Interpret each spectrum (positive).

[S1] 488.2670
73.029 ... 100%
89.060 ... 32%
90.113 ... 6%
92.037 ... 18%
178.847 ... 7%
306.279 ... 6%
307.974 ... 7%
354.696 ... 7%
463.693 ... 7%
[M+NH4]+ of C20H38O12; best candidate, uncertain: O=C(O)CCOCCOCCOCCOCCOCCOCCOCCOCCC(=O)O. Elutes at 10.7 min.
Ranked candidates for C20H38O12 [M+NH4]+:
  O=C(O)CCOCCOCCOCCOCCOCCOCCOCCOCCC(=O)O (0.65)
  none of these (0.35)
Assigned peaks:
  m/z 73.029 C3H5O2+
  m/z 89.060 C4H9O2+

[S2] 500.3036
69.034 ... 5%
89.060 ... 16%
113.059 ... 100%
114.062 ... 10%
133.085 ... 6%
Ion C22H46NO11+, likely [M+NH4]+ of C22H42O11; structure open. Elutes at 11.2 min.
Ranked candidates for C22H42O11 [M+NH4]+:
  C=C(C)C(=O)OCCOCCOCCOCCOCCOCCOCCOCCOCCO (0.48)
  none of these (0.52)
Assigned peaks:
  m/z 69.034 C4H5O+
  m/z 89.060 C4H9O2+
  m/z 113.059 C6H9O2+
  m/z 133.085 C6H13O3+

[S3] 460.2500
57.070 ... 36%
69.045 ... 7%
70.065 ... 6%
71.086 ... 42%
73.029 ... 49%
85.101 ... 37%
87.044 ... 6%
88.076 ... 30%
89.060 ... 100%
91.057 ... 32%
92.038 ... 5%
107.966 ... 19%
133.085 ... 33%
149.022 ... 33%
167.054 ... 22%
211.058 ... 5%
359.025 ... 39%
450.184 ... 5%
By mass alone: 133.085 C6H13O3+, 89.060 C4H9O2+, 88.076 C4H10NO+, 87.044 C4H7O2+, 85.101 C6H13+, 71.086 C5H11+, 70.065 C4H8N+, 69.045 C3H5N2+. Commonly read as 133.085 (polyethylene glycol unit), 89.060 (polyethylene glycol unit), though other structures fit. No confident formula. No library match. Elutes at 9.8 min.

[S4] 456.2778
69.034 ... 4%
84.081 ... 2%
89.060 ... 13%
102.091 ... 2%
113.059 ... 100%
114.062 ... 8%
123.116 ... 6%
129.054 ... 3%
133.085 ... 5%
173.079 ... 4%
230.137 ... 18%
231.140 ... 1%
Ion C20H42NO10+, likely [M+NH4]+ of C20H38O10; structure open. Elutes at 11.2 min.
Ranked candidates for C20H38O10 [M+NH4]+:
  C=C(C)C(=O)OCCOCCOCCOCCOCCOCCOCCOCCO (0.59)
  C#COCCOCCOCCOCCOCCOCCOCCOCCOCCO (0.04)
  none of these (0.37)
Assigned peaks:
  m/z 89.060 C4H9O2+
  m/z 113.059 C6H9O2+
  m/z 123.116 C9H15+
  m/z 133.085 C6H13O3+
  m/z 173.079 C8H13O4+
  m/z 230.137 C11H20NO4+

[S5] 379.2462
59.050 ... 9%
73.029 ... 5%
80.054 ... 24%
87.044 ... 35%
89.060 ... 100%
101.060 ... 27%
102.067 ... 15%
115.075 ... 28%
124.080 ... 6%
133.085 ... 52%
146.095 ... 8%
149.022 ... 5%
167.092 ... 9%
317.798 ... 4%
By mass alone: 167.092 C7H11N4O+, 146.095 C10H12N+, 133.085 C6H13O3+, 115.075 C6H11O2+, 101.060 C5H9O2+, 89.060 C4H9O2+, 87.044 C4H7O2+. Commonly read as 133.085 (polyethylene glycol unit), 89.060 (polyethylene glycol unit), though other structures fit. Tentative formulas, best first: C22H35O5+, score 0.28. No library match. Elutes at 9.8 min.

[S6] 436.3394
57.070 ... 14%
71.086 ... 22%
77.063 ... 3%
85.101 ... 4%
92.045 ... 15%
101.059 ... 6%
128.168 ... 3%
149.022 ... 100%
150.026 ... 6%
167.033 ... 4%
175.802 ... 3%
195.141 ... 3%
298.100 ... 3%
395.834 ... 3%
Ion C26H46NO4+, likely [M+NH4]+ of C26H42O4; structure open. Elutes at 11.2 min.
Ranked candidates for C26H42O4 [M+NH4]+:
  Dinonyl phthalate, CCCCCCCCCOC(=O)c1ccccc1C(=O)OCCCCCCCCC (0.11)
  Octyl decyl phthalate, CCCCCCCCCCOC(=O)c1ccccc1C(=O)OCCCCCCCC (0.05)
  1-O-heptyl 2-O-undecyl benzene-1,2-dicarboxylate, CCCCCCCCCCCOC(=O)c1ccccc1C(=O)OCCCCCCC (0.04)
  bis(2-ethylheptyl) benzene-1,2-dicarboxylate, CCCCCC(CC)COC(=O)c1ccccc1C(=O)OCC(CC)CCCCC (0.03)
  none of these (0.77)
Assigned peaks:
  m/z 57.070 C4H9+
  m/z 71.086 C5H11+
  m/z 85.101 C6H13+
  m/z 101.059 C5H9O2+
  m/z 149.022 C8H5O3+
  m/z 167.033 C8H7O4+

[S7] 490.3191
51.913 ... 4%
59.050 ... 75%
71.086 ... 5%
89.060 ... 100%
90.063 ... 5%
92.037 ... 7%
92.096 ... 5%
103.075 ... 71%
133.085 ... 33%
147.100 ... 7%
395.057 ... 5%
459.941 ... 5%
[M+NH4]+ of C21H44O11, probably COCCOCCOCCOCCOCCOCCOCCOCCOCCOCCO. Elutes at 9.8 min.
Ranked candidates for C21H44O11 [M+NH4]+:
  COCCOCCOCCOCCOCCOCCOCCOCCOCCOCCO (0.72)
  none of these (0.28)
Assigned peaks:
  m/z 59.050 C3H7O+
  m/z 71.086 C5H11+
  m/z 89.060 C4H9O2+
  m/z 103.075 C5H11O2+
  m/z 133.085 C6H13O3+
  m/z 147.100 C7H15O3+

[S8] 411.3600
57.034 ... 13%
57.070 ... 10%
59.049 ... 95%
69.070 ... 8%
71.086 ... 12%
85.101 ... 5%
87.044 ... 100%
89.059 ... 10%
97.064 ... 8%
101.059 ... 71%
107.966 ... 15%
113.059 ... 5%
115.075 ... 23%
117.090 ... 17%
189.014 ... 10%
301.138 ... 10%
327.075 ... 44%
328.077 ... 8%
By mass alone: 117.090 C6H13O2+, 115.075 C6H11O2+, 101.059 C5H9O2+, 97.064 C6H9O+, 89.059 C4H9O2+, 87.044 C4H7O2+, 71.086 C5H11+, 69.070 C5H9+, 59.049 C3H7O+. No confident formula. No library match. Elutes at 11.7 min.

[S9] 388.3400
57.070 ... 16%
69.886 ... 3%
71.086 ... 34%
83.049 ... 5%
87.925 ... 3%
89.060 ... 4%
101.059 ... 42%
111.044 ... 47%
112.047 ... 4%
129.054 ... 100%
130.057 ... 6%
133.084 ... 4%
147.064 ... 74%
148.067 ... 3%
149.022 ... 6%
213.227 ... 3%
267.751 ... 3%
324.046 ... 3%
[M+NH4]+ of C22H42O4, probably Di(2-ethylhexyl) adipate, CCCCC(CC)COC(=O)CCCCC(=O)OCC(CC)CCCC. Elutes at 10.1 min.
Ranked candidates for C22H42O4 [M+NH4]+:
  Di(2-ethylhexyl) adipate, CCCCC(CC)COC(=O)CCCCC(=O)OCC(CC)CCCC (0.77)
  none of these (0.23)
Assigned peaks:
  m/z 57.070 C4H9+
  m/z 71.086 C5H11+
  m/z 83.049 C5H7O+
  m/z 101.059 C5H9O2+
  m/z 111.044 C6H7O2+
  m/z 129.054 C6H9O3+
  m/z 147.064 C6H11O4+

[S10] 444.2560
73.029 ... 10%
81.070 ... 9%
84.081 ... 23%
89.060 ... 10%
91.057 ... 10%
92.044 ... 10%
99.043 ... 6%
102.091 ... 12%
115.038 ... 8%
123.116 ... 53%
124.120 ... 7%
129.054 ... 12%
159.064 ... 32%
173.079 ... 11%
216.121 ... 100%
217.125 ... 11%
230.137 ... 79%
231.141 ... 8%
Best ion formula, uncertain: C22H38NO8+. Elutes at 10.7 min.
Ranked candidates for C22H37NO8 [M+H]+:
  CCOC(=O)CCC(=O)OCCN1C(C)(C)CC(OC(=O)CCC(=O)OC)CC1(C)C (in silico) (0.12)
  none of these (0.88)
Assigned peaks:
  m/z 73.029 C3H5O2+
  m/z 81.070 C6H9+
  m/z 84.081 C5H10N+
  m/z 89.060 C4H9O2+
  m/z 99.043 C5H7O2+
  m/z 102.091 C5H12NO+
  m/z 115.038 C5H7O3+
  m/z 123.116 C9H15+
  m/z 129.054 C6H9O3+
  m/z 159.064 C7H11O4+
  m/z 173.079 C8H13O4+
  m/z 216.121 C10H18NO4+
  m/z 230.137 C11H20NO4+

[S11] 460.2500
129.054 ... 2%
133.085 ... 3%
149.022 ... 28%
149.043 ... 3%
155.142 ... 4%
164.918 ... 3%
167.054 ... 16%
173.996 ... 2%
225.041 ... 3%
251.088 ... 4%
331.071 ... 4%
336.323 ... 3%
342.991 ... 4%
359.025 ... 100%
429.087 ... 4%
Reads as siloxane background ion. Elutes at 11.8 min.

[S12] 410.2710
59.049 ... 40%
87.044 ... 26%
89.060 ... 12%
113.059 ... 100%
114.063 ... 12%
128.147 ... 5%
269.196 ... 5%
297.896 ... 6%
Tentative formulas, best first: C19H40NO8+, score 0.62; C23H40NO3S+, score 0.10. If right, neutral C19H36O8, [M+NH4]+. Under C19H40NO8+: peaks explained: 113.059 C6H9O2+, 89.060 C4H9O2+, 87.044 C4H7O2+, 59.049 C3H7O+. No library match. Elutes at 10.8 min.

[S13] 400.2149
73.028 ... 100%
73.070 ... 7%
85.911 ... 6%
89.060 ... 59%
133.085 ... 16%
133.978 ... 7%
Best ion formula, uncertain: C16H34NO10+. Elutes at 10.6 min.
Ranked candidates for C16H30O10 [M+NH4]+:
  O=C(O)CCOCCOCCOCCOCCOCCOCCC(=O)O (0.21)
  O=COCCOCCOCCOCCOCCOCCOCCOC=O (in silico) (0.03)
  none of these (0.76)
Assigned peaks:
  m/z 73.028 C3H5O2+
  m/z 89.060 C4H9O2+
  m/z 133.085 C6H13O3+

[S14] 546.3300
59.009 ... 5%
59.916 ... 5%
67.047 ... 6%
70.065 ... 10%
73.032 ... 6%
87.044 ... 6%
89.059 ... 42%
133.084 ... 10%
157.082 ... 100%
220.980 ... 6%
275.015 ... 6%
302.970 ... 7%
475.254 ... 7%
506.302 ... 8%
By mass alone: 89.059 C4H9O2+, 70.065 C4H8N+. Commonly read as 89.059 (polyethylene glycol unit), though other structures fit. No confident formula. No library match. Elutes at 9.9 min.

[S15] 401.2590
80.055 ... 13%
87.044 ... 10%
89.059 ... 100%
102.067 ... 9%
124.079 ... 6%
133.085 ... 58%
By mass alone: 133.085 C6H13O3+, 89.059 C4H9O2+, 87.044 C4H7O2+. Commonly read as 133.085 (polyethylene glycol unit), 89.059 (polyethylene glycol unit), though other structures fit. No confident formula. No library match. Elutes at 9.9 min.

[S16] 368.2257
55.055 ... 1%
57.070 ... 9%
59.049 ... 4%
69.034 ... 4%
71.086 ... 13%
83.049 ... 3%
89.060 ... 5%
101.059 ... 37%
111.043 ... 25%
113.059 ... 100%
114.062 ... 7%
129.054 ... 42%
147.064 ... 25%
Tentative formulas, best first: C16H34NO8+, score 0.79. If right, neutral C16H30O8, [M+NH4]+. Under C16H34NO8+: assigned ions: 147.064 C6H11O4+, 129.054 C6H9O3+, 113.059 C6H9O2+, 111.043 C6H7O2+, 101.059 C5H9O2+, 89.060 C4H9O2+, 71.086 C5H11+, 59.049 C3H7O+, 57.070 C4H9+. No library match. Elutes at 11.0 min.

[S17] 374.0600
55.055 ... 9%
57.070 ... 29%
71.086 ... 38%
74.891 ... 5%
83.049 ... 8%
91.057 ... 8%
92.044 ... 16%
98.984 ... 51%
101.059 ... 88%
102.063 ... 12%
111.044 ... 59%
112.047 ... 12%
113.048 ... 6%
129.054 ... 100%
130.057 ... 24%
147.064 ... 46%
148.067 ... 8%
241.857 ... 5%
By mass alone: 129.054 C6H9O3+, 111.044 C6H7O2+, 101.059 C5H9O2+, 83.049 C5H7O+, 71.086 C5H11+, 57.070 C4H9+. Tentative formulas, best first: C14H17NO9P+, score 0.40. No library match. Elutes at 10.2 min.

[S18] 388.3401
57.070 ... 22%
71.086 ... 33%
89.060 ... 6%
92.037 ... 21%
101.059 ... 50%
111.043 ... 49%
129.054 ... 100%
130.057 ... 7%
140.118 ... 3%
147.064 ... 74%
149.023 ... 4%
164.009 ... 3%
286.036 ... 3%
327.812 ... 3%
[M+NH4]+ of C22H42O4, probably Di(2-ethylhexyl) adipate, CCCCC(CC)COC(=O)CCCCC(=O)OCC(CC)CCCC. Elutes at 11.4 min.
Ranked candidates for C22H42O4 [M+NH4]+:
  Di(2-ethylhexyl) adipate, CCCCC(CC)COC(=O)CCCCC(=O)OCC(CC)CCCC (0.77)
  none of these (0.23)
Assigned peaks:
  m/z 57.070 C4H9+
  m/z 71.086 C5H11+
  m/z 101.059 C5H9O2+
  m/z 111.043 C6H7O2+
  m/z 129.054 C6H9O3+
  m/z 147.064 C6H11O4+

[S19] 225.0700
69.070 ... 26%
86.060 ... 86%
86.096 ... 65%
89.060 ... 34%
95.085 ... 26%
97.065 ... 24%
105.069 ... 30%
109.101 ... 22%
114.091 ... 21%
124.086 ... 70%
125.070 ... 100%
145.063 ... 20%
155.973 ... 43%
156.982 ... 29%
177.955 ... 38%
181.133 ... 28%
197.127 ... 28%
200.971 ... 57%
By mass alone: 125.070 C6H9N2O+, 109.101 C8H13+, 105.069 C8H9+, 97.065 C6H9O+, 95.085 C7H11+, 86.060 C4H8NO+, 69.070 C5H9+. No confident formula. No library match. Elutes at 11.7 min.

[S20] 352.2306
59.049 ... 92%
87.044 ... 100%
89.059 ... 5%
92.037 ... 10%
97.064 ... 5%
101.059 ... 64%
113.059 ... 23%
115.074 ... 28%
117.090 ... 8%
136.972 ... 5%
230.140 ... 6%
Tentative formulas, best first: C16H34NO7+, score 0.86. If right, neutral C16H30O7, [M+NH4]+. Under C16H34NO7+: fragment formulas: 117.090 C6H13O2+, 115.074 C6H11O2+, 113.059 C6H9O2+, 101.059 C5H9O2+, 97.064 C6H9O+, 89.059 C4H9O2+, 87.044 C4H7O2+, 59.049 C3H7O+. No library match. Elutes at 10.9 min.

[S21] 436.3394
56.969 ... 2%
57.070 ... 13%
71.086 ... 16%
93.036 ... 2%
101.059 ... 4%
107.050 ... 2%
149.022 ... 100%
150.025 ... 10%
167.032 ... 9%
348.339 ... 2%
Ion C26H46NO4+, likely [M+NH4]+ of C26H42O4; structure open. Elutes at 10.1 min.
Ranked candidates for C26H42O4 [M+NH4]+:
  Dinonyl phthalate, CCCCCCCCCOC(=O)c1ccccc1C(=O)OCCCCCCCCC (0.11)
  Octyl decyl phthalate, CCCCCCCCCCOC(=O)c1ccccc1C(=O)OCCCCCCCC (0.05)
  1-O-heptyl 2-O-undecyl benzene-1,2-dicarboxylate, CCCCCCCCCCCOC(=O)c1ccccc1C(=O)OCCCCCCC (0.04)
  bis(2-ethylheptyl) benzene-1,2-dicarboxylate, CCCCCC(CC)COC(=O)c1ccccc1C(=O)OCC(CC)CCCCC (0.03)
  none of these (0.77)
Assigned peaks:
  m/z 57.070 C4H9+
  m/z 71.086 C5H11+
  m/z 149.022 C8H5O3+
  m/z 167.032 C8H7O4+

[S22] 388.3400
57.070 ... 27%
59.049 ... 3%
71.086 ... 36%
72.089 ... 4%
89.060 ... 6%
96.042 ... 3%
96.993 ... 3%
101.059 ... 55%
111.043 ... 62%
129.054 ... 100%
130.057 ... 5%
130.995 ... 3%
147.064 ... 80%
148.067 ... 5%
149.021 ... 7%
[M+NH4]+ of C22H42O4, probably Di(2-ethylhexyl) adipate, CCCCC(CC)COC(=O)CCCCC(=O)OCC(CC)CCCC. Elutes at 10.9 min.
Ranked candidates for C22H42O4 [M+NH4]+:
  Di(2-ethylhexyl) adipate, CCCCC(CC)COC(=O)CCCCC(=O)OCC(CC)CCCC (0.77)
  none of these (0.23)
Assigned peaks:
  m/z 57.070 C4H9+
  m/z 71.086 C5H11+
  m/z 101.059 C5H9O2+
  m/z 111.043 C6H7O2+
  m/z 129.054 C6H9O3+
  m/z 147.064 C6H11O4+

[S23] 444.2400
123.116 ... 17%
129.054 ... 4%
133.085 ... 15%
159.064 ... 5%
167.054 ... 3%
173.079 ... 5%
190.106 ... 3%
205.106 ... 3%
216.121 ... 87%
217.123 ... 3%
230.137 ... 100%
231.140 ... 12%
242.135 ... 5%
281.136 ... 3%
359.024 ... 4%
Tentative formulas, best first: C18H38NO11+, score 0.66; C22H38NO6S+, score 0.09. If right, neutral C18H34O11, [M+NH4]+. Under C18H38NO11+: fragment formulas: 230.137 C11H20NO4+, 216.121 C10H18NO4+, 173.079 C8H13O4+, 159.064 C7H11O4+, 133.085 C6H13O3+, 129.054 C6H9O3+, 123.116 C9H15+. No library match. Elutes at 10.7 min.

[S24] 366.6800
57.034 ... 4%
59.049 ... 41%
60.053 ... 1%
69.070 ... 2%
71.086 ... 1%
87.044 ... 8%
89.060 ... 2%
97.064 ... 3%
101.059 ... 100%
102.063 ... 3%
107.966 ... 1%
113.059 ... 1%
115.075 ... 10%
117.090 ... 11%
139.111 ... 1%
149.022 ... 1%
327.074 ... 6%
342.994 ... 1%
By mass alone: 117.090 C6H13O2+, 115.075 C6H11O2+, 101.059 C5H9O2+, 87.044 C4H7O2+, 59.049 C3H7O+. No confident formula. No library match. Elutes at 11.7 min.

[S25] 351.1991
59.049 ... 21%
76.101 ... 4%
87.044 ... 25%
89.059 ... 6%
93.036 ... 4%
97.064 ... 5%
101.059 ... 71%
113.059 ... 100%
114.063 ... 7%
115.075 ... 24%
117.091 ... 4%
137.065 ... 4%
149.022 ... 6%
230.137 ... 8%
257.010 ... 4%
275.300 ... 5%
Tentative formulas, best first: C16H31O8+, score 0.83. If right, neutral C16H30O8, [M+H]+. Under C16H31O8+: fragments: 149.022 C8H5O3+, 117.091 C6H13O2+, 115.075 C6H11O2+, 113.059 C6H9O2+, 101.059 C5H9O2+, 97.064 C6H9O+, 89.059 C4H9O2+, 87.044 C4H7O2+, 59.049 C3H7O+. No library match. Elutes at 11.0 min.

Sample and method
Source: Theonella swinhoei
MS platform: Q Exactive
Strain: yellow chemotype
Study: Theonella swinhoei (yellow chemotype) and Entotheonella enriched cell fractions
